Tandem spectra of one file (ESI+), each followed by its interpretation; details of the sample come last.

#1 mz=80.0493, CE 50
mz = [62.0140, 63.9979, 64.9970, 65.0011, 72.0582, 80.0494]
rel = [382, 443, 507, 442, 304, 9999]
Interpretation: Tentative composition C5H6N+. A better scan would help confirm this. Retention 1.1 min.

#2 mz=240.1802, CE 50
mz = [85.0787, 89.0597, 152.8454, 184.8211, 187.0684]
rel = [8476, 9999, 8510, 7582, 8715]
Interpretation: Ion formula C10H26NO5+; adduct and structure open. A better scan would help confirm this. Some main peaks are unassigned, so the spectrum may be mixed. Retention 1.1 min.

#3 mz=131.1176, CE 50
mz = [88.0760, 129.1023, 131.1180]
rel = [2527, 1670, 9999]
label = ["C4H10NO+ (C2H5N lost)", "", "C6H15N2O+ (precursor)"]
Interpretation: [M+H]+ of C6H14N2O; best candidate, uncertain: 1-Piperazineethanol, OCCN1CCNCC1. A better scan would help confirm this. Retention 1.1 min.
Ranked candidates for C6H14N2O [M+H]+: 1-Piperazineethanol, OCCN1CCNCC1 (56%); 2-(diazinan-1-yl)ethanol, OCCN1CCCCN1 (4%); something else (40%)

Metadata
Mass spectrometer: Thermo Orbitrap Exploris 240
Run type: pooled QC
Sample: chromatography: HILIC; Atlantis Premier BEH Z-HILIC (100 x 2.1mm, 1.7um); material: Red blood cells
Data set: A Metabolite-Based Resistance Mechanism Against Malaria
